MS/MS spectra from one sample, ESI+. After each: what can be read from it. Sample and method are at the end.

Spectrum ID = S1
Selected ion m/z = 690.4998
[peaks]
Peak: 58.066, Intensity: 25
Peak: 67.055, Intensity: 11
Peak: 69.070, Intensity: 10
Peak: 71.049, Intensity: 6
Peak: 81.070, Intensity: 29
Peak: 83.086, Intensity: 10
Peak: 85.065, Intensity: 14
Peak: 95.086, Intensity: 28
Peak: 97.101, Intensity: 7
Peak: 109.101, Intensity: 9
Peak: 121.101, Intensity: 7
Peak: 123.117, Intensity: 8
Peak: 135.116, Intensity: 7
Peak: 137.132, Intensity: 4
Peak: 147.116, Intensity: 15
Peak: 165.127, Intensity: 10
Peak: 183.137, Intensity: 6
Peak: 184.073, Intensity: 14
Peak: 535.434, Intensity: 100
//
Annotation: Ion formula probably C37H73NO8P+. A better scan would help confirm this. Estimated probability 0.65. Retention time: 23.8 min.
Fragment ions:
58.066 = C3H8N+
67.055 = C5H7+
69.070 = C5H9+
71.049 = C4H7O+
81.070 = C6H9+
83.086 = C6H11+
85.065 = C5H9O+
95.086 = C7H11+
97.101 = C7H13+
109.101 = C8H13+
121.101 = C9H13+
123.117 = C9H15+
135.116 = C10H15+
137.132 = C10H17+
147.116 = C11H15+
165.127 = C11H17O+
183.137 = C11H19O2+
184.073 = C5H15NO4P+
535.434 = C33H59O5+

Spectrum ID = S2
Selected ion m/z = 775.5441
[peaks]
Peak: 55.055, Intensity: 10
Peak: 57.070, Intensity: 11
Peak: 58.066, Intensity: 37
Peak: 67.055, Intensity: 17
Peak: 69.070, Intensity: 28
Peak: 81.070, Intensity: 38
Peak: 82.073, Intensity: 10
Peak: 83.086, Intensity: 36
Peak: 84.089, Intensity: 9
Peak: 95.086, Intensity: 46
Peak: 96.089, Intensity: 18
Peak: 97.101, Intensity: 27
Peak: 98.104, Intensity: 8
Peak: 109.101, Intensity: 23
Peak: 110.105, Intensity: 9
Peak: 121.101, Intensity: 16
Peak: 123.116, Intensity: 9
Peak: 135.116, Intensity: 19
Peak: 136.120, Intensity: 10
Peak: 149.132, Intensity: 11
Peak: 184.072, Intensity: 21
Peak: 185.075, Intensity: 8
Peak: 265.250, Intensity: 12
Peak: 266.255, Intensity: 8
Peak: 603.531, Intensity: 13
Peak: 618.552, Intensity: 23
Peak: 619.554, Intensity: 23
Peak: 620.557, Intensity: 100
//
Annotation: Ion formula probably C42H80O10P+. Estimated probability 0.78. Retention time: 24.0 min.
Fragment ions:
55.055 = C4H7+
57.070 = C4H9+
67.055 = C5H7+
69.070 = C5H9+
81.070 = C6H9+
83.086 = C6H11+
95.086 = C7H11+
97.101 = C7H13+
109.101 = C8H13+
121.101 = C9H13+
123.116 = C9H15+
135.116 = C10H15+
149.132 = C11H17+
184.072 = C9H12O4+•

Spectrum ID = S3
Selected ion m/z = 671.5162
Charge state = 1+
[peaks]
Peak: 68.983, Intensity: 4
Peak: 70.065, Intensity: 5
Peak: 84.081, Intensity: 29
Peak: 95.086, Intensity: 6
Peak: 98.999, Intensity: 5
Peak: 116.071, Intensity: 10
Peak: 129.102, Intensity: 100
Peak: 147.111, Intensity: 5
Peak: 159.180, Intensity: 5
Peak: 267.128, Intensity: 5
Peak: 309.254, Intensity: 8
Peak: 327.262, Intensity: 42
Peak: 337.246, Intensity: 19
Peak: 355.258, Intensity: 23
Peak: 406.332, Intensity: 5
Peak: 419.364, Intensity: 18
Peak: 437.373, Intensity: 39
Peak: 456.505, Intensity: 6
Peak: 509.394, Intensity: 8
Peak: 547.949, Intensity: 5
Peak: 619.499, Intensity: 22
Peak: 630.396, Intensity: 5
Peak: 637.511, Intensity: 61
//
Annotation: Small ions: 116.071 C5H10NO2+, 95.086 C7H11+, 84.081 C5H10N+. Possible markers: 84.081 (lysine or pipecolate immonium). Formula: undetermined. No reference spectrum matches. Retention time: 24.0 min.

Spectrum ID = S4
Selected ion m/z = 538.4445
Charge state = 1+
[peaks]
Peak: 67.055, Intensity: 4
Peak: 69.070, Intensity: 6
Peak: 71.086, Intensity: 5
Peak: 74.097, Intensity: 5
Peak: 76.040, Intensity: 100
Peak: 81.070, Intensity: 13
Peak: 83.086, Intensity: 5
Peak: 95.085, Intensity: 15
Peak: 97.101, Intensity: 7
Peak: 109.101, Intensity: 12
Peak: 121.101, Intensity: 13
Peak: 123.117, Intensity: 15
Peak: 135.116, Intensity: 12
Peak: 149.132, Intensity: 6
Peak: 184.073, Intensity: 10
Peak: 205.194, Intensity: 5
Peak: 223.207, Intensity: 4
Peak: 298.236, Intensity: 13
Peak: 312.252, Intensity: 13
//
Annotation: [M+H]+ of C32H59NO5; a weak lead is CCCCCC=CCCCCCCCC(=O)OC(CCCCCCC)CCCCCCC(=O)NCC(=O)O or something close to it. Estimated probability 0.51. Retention time: 24.0 min.
Fragment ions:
67.055 = C5H7+
69.070 = C5H9+
71.086 = C5H11+
74.097 = C4H12N+
76.040 = C2H6NO2+
81.070 = C6H9+
83.086 = C6H11+
95.085 = C7H11+
97.101 = C7H13+
109.101 = C8H13+
121.101 = C9H13+
123.117 = C9H15+
135.116 = C10H15+
149.132 = C11H17+
184.073 = C9H12O4+•
205.194 = C15H25+
312.252 = C18H34NO3+

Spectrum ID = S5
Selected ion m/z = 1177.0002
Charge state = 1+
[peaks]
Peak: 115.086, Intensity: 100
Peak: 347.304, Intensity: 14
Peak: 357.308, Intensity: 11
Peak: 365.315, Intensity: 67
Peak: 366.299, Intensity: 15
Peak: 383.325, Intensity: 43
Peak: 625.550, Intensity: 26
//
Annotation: [2M+NH4]+ of C35H65NO5; a weak lead is 2-[9-[(Z)-hexadec-9-enoyl]oxyheptadecanoylamino]acetic acid, CCCCCCC=CCCCCCCCC(=O)OC(CCCCCCCC)CCCCCCCC(=O)NCC(=O)O or something close to it. This ion alone may not settle the call. Estimated probability 0.52. Retention time: 24.1 min.
Fragment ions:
115.086 = C5H11N2O+
347.304 = C22H39N2O+
365.315 = C22H41N2O2+
366.299 = C22H40NO3+
383.325 = C22H43N2O3+

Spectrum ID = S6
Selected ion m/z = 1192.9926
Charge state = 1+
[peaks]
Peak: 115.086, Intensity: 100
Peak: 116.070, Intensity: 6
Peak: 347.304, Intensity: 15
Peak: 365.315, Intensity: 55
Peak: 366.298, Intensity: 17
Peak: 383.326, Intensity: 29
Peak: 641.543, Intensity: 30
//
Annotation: Small ions: 116.070 C5H10NO2+, 115.086 C5H11N2O+. Formula: undetermined. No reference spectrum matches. Retention time: 24.1 min.

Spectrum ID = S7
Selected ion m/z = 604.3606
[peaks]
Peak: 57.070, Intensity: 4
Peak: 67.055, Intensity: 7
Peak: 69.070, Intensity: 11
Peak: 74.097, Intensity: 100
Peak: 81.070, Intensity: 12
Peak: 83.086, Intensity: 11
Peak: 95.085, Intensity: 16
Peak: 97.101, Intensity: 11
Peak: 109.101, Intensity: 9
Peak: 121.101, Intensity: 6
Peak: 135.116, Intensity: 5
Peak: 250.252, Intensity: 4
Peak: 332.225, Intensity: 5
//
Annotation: Ranked ion formulas (unconfirmed): C37H50NO6+ (score 0.52, explains 82%). Under C37H50NO6+: fragments: 250.252 C17H32N+, 135.116 C10H15+, 121.101 C9H13+, 109.101 C8H13+, 97.101 C7H13+, 95.085 C7H11+, 83.086 C6H11+, 81.070 C6H9+, 74.097 C4H12N+, 69.070 C5H9+, 67.055 C5H7+, 57.070 C4H9+. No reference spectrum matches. Retention time: 24.2 min.

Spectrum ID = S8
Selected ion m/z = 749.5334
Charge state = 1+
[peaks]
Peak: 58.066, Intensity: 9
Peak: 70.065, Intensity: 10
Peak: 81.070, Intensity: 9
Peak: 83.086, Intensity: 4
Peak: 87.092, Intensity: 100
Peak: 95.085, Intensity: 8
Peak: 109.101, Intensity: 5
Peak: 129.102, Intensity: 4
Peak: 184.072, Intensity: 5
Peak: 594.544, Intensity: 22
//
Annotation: Small ions: 95.085 C7H11+, 87.092 C4H11N2+, 81.070 C6H9+, 70.065 C4H8N+, 58.066 C3H8N+. Formula: undetermined. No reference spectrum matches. Retention time: 24.3 min.

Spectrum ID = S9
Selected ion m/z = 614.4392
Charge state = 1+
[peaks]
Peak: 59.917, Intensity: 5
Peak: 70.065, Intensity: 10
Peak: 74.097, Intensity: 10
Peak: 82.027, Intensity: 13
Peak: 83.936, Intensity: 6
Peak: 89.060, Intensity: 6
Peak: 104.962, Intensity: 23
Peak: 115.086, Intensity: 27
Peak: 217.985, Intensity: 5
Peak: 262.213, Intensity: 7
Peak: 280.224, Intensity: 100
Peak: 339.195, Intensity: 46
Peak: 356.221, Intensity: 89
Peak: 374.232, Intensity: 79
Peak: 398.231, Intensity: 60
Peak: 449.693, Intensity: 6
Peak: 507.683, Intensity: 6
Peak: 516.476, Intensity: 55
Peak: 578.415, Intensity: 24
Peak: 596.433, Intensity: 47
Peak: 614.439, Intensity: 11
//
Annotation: Ion formula probably C35H61NNaO6+. This ion alone may not settle the call. Estimated probability 0.56. Retention time: 24.3 min.
Fragment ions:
70.065 = C4H8N+
74.097 = C4H12N+
82.027 = C2H5NNaO+
262.213 = C15H29NNaO+
280.224 = C15H31NNaO2+
374.232 = C22H32NO4+
398.231 = C22H33NNaO4+
614.439 = C35H61NNaO6+ (precursor)

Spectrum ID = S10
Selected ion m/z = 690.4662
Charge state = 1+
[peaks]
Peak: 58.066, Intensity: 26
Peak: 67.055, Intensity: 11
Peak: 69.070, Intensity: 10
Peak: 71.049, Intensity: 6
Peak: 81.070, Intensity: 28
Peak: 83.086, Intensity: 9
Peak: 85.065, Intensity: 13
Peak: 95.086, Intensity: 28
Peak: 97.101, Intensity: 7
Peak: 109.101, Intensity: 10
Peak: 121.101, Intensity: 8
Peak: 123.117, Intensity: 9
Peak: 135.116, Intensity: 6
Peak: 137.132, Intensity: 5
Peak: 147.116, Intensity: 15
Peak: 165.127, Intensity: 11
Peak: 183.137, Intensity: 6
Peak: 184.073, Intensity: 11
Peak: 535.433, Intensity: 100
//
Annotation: Ion C36H69NO9P+, likely [M+H]+ of C36H68NO9P; structure open. Estimated probability 0.75. Retention time: 24.4 min.
Fragment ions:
58.066 = C3H8N+
67.055 = C5H7+
69.070 = C5H9+
71.049 = C4H7O+
81.070 = C6H9+
83.086 = C6H11+
85.065 = C5H9O+
95.086 = C7H11+
97.101 = C7H13+
109.101 = C8H13+
121.101 = C9H13+
123.117 = C9H15+
135.116 = C10H15+
137.132 = C10H17+
147.116 = C11H15+
165.127 = C11H17O+
183.137 = C11H19O2+
184.073 = C5H15NO4P+
535.433 = C33H59O5+

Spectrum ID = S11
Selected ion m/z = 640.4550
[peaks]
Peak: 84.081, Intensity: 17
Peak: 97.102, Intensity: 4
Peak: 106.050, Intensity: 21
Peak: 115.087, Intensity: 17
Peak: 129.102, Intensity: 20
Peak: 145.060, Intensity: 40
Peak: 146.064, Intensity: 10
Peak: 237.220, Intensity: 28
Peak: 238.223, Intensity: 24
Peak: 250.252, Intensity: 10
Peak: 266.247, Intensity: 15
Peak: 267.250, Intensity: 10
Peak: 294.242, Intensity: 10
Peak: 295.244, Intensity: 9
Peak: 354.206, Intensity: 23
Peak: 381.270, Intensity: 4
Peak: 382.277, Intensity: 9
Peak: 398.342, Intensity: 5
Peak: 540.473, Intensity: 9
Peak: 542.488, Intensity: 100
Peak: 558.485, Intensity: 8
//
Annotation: Small ions: 145.060 C5H9N2O3+, 115.087 C5H11N2O+, 106.050 C3H8NO3+, 84.081 C5H10N+. Possible markers: 84.081 (lysine or pipecolate immonium). Formula: undetermined. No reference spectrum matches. Retention time: 24.4 min.

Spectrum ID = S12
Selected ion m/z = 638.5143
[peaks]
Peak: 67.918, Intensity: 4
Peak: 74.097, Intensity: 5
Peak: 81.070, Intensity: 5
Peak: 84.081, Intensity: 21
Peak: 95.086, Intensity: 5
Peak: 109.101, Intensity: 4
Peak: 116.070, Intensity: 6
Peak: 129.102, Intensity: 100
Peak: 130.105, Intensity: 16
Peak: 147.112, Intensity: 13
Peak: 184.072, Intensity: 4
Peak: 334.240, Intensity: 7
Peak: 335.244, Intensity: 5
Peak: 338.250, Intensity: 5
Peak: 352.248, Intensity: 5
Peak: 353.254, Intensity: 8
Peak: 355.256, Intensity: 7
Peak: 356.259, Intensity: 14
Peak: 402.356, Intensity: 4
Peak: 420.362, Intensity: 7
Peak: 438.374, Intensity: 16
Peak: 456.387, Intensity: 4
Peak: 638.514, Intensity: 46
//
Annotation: Ion formula probably C37H69N2O6+. What was isolated is the M+1 isotope of that ion. Estimated probability 0.73. Retention time: 24.4 min.

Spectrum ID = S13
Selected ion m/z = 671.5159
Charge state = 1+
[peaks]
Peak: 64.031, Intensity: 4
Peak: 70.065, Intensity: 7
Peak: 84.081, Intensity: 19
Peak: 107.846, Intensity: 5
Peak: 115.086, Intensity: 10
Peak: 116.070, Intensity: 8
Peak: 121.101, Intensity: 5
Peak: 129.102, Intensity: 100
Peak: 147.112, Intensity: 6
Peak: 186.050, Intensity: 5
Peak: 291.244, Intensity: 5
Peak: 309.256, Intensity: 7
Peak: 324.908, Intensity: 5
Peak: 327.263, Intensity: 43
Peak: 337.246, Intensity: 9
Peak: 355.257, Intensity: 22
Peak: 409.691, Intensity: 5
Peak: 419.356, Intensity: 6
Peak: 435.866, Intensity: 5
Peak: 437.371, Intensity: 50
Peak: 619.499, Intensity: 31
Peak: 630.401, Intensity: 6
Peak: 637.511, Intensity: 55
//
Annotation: Small ions: 116.070 C5H10NO2+, 115.086 C5H11N2O+, 84.081 C5H10N+, 70.065 C4H8N+. Possible markers: 84.081 (lysine or pipecolate immonium). Formula: undetermined. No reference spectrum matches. Retention time: 24.5 min.

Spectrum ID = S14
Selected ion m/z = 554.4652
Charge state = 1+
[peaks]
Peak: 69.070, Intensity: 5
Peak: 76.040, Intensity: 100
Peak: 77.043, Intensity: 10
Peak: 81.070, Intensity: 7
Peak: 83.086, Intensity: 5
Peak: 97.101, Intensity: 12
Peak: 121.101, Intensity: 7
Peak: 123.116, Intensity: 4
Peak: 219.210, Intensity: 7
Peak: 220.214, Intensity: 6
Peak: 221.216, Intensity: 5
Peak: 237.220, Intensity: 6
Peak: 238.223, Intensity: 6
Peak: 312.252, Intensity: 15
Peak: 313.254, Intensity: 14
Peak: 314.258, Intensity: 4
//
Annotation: Small ions: 121.101 C9H13+, 97.101 C7H13+, 83.086 C6H11+, 81.070 C6H9+, 76.040 C2H6NO2+. Formula: undetermined. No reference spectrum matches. Retention time: 24.6 min.

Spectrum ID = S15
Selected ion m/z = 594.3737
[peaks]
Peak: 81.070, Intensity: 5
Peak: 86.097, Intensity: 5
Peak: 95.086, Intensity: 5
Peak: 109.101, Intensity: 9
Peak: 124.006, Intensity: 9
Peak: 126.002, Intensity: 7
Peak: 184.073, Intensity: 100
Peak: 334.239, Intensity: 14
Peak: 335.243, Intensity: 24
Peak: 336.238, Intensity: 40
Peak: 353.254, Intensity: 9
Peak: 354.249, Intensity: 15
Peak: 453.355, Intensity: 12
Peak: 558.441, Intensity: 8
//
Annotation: Ion formula probably C29H57NO9P+. Estimated probability 0.78. Retention time: 24.7 min.
Fragment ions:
81.070 = C6H9+
86.097 = C5H12N+
95.086 = C7H11+
109.101 = C8H13+
184.073 = C5H15NO4P+
335.243 = C17H35O6+
336.238 = C16H34NO6+

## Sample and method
Organism or sample type: Postechiella marina
MS platform: Q Exactive Plus
Preparation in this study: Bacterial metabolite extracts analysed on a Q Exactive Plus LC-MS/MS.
Setting: Wadden Sea isolate
Material: bacterial metabolite extract
Project: microbeMASST submission MPI Bremen
